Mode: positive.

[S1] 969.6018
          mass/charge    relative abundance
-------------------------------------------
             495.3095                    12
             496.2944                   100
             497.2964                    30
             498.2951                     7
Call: Best ion formula, uncertain: C56H88N2NaO6P2+. Likely class: Benzene and substituted derivatives. Another ion of the same compound would help confirm this. Retention 471 s.

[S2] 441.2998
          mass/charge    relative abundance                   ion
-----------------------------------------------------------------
             107.0867                    35              C8H11+
             109.0677                    44
             121.1035                    23
             133.1025                    17             C10H13+
             145.1016                    24             C11H13+
             147.1166                    25             C11H15+
             149.1332                    97             C11H17+
             161.0983                    19
             163.1480                    28             C12H19+
             173.0952                    19
             181.0515                    16
             185.1343                    27             C14H17+
             191.1076                    55           C12H15O2+
             195.1412                    22
             219.2115                    26             C16H27+
             227.1484                    15
             245.1532                    36           C16H21O2+
             282.2814                    16
             315.2332                   100           C21H31O2+
             316.2332                    17
             438.4993                    16
             439.5038                    16
Call: C28H41O4+; most likely C28H40O4 as [M+H]+. No structure assigned. Retention 466 s.
Chance of each structure for C28H40O4 [M+H]+: 0.33 Jiangxienone, CC(C)C(C)C=CC(C)C1CCC2C(=CC(=O)OC3(C)CCC=CC3=O)C(=O)CCC21C; 0.67 none of these

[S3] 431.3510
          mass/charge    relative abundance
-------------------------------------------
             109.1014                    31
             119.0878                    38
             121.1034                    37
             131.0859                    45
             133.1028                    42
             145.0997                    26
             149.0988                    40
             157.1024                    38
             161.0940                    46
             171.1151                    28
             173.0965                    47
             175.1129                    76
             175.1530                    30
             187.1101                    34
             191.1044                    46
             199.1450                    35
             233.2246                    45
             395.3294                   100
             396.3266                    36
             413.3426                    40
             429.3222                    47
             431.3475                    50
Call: Losses from the precursor: H2O to 413.3426. By mass alone: 157.1024 C12H13+, 131.0859 C10H11+, 109.1014 C8H13+. No formula scored well. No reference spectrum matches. Retention 498 s.

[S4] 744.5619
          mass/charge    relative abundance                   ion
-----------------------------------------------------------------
             244.2287                    28          C14H30NO2+
             306.3160                    32            C21H40N+
             307.3182                     6
             324.3276                    37           C21H42NO+
             325.3275                     9
             532.5090                     6          C35H66NO2+
             550.5206                   100          C35H68NO3+
             551.5223                    33
             552.5202                     8
             568.5294                    14          C35H70NO4+
             569.5297                     6           C39H69O2+
Call: C41H78NO10+; most likely C41H77NO10 as [M+H]+. No structure assigned. Retention 519 s.
Chance of each structure for C41H77NO10 [M+H]+: 0.49 CCCCCCCCCCCCC(O)C(=O)NC(COC1OC(C(=O)O)C(O)C(O)C1O)C(O)CCCCCCCCCC1CC1CCCCCC; 0.51 none of these

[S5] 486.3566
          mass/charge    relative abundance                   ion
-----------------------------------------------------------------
             111.0867                     5
             119.0517                     8
             121.1042                     5
             123.0458                    18
             147.0429                     6
             150.0924                    50            C9H12NO+
             151.0939                    14
             165.0560                   100             C9H9O3+
             166.0579                    14
             196.0991                    33
             197.1002                     5
             218.1541                    45           C14H20NO+
             219.1624                     7
             264.1592                    88          C15H22NO3+
             265.1602                    17
             319.1405                     6
             372.2891                     8          C24H38NO2+
             418.2954                    13 C25H40NO4+ (C5H8 lost)
Call: Likely Melearoride A, CCCCCC1CCC(C)CCCCC(=O)N(C)C(Cc2ccc(OCC=C(C)C)cc2)C(=O)O1 (C30H47NO4, [M+H]+). Retention 480 s.
Chance of each structure for C30H47NO4 [M+H]+: 0.72 Melearoride A, CCCCCC1CCC(C)CCCCC(=O)N(C)C(Cc2ccc(OCC=C(C)C)cc2)C(=O)O1; 0.28 none of these

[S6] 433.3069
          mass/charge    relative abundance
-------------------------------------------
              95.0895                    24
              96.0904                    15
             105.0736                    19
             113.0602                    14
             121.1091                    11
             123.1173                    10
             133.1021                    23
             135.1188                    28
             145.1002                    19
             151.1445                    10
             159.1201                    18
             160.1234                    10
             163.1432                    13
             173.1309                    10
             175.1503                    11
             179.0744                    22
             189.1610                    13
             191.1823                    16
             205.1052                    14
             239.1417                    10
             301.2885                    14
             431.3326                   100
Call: By mass alone: 133.1021 C10H13+, 123.1173 C9H15+. No formula scored well. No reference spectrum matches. Retention 539 s.

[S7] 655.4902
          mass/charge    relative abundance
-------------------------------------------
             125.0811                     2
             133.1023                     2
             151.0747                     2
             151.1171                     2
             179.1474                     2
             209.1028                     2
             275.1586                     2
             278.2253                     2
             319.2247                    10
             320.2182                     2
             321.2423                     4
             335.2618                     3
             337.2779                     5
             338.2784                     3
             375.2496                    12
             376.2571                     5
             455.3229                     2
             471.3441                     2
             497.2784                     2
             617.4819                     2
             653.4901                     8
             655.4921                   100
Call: Best ion formula, uncertain: C39H68NaO6+. The call may need more than this one scan. Retention 538 s.

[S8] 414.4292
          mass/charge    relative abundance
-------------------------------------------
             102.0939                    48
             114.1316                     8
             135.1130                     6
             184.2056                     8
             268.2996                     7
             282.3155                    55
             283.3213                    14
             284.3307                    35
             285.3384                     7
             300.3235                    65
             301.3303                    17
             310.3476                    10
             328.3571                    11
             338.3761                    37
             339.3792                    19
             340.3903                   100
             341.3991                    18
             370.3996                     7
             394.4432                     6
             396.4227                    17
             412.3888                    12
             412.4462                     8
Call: Ion formula C26H56NO2+; adduct and structure open. Retention 629 s.

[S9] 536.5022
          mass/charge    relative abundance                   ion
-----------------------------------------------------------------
             250.2527                     6            C17H32N+
             262.2530                   100            C18H32N+
             263.2560                    16
             280.2633                    20           C18H34NO+
             282.2787                    10           C18H36NO+
             300.3272                    10           C19H42NO+
Call: A weak lead: Cer 34:2;O2, C34H65NO3, [M+H]+. Retention 568 s.

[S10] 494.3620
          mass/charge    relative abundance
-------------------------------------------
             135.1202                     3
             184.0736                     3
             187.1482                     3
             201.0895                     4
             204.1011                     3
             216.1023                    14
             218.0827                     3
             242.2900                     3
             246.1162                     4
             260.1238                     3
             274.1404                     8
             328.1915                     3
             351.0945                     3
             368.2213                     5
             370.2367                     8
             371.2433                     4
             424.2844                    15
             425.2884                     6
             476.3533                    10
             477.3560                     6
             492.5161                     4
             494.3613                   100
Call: Losses from the precursor: H2O to 476.3533. Tentative formulas, best first: C25H53NO6P+ (70% of fragment height). If right, neutral C25H52NO6P, [M+H]+. Assuming C25H53NO6P+: fragments: 476.3533 C25H51NO5P+, 424.2844 C20H43NO6P+, 370.2367 C16H37NO6P+, 368.2213 C16H35NO6P+, 328.1915 C13H31NO6P+, 201.0895 C6H18O5P+, 187.1482 C14H19+, 184.0736 C5H15NO4P+. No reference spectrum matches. Retention 516 s.

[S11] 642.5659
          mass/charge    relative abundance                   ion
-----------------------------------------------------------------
             307.2629                   100           C20H35O2+
             308.2671                    18
Call: Best ion formula, uncertain: C38H76NO6+. Retention 599 s.
Chance of each structure for C38H72O6 [M+NH4]+: 0.10 CCCCCC=CCC=CCCCCCCCC(=O)OCCOCCOCCOCCOCCCCCCCCCCCC (in silico); 0.90 none of these

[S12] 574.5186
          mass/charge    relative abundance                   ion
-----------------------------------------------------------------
             147.1175                     5             C11H15+
             161.1322                     5             C12H17+
             259.2419                     6             C19H31+
             276.2686                   100            C19H34N+
             277.2722                    21
             294.2778                    10
             317.2088                    27
             318.2130                     5
Call: Likely the lipid Cer 37:4;O2 (C37H67NO3, [M+H]+). Retention 562 s.

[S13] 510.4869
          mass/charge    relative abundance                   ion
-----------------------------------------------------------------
             168.1768                     8
             180.1758                   100            C12H22N+
             181.1793                    11
             198.1859                    22           C12H24NO+
             208.2072                    10            C14H26N+
             508.5835                    41
Call: A weak lead: Cer 32:1;O2, C32H63NO3, [M+H]+. This scan alone may not settle the call. Retention 561 s.

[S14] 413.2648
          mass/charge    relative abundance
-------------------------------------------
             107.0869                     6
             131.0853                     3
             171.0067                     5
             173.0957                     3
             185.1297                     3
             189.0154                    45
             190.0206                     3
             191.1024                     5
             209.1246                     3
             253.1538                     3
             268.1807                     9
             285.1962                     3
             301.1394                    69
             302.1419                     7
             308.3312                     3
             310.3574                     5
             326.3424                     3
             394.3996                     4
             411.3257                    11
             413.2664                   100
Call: C24H38NaO4+; most likely C24H38O4 as [M+Na]+. No structure assigned. Retention 503 s.

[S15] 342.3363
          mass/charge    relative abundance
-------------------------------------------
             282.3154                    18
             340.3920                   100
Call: C21H44NO2+; most likely C21H43NO2 as [M+H]+. No structure assigned. Much of the strong signal is not assigned to this ion. Retention 542 s.

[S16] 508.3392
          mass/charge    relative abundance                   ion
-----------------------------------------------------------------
              95.0513                     4
             148.0765                     4            C9H10NO+
             150.0908                    16            C9H12NO+
             163.1130                     4            C11H15O+
             171.0651                     7            C8H11O4+
             172.0759                     5           C11H10NO+
             184.0756                    13           C12H10NO+
             192.1340                     6
             218.1529                    12         C12H21NNaO+
             223.1252                     5
             232.1703                     7           C15H22NO+
             240.1352                   100         C14H19NNaO+
             241.1415                    16
             253.1895                     4
             275.1113                     5
             284.3321                     9            C19H42N+
             285.3268                     4
             286.1423                    57        C15H21NNaO3+
             431.3022                     6
             449.2953                     4
             506.5635                     8
             508.3388                    95           precursor
Call: [M+Na]+ of C30H47NO4; best candidate, uncertain: Melearoride A, CCCCCC1CCC(C)CCCCC(=O)N(C)C(Cc2ccc(OCC=C(C)C)cc2)C(=O)O1. Another ion of the same compound would help confirm this. Retention 480 s.

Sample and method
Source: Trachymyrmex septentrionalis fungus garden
Mass spectrometer: maXis
This injection: material: ant trash material; extract: dichloromethane:methanol 2:1; method: C18 reversed phase, ESI positive, maXis Q-TOF
Data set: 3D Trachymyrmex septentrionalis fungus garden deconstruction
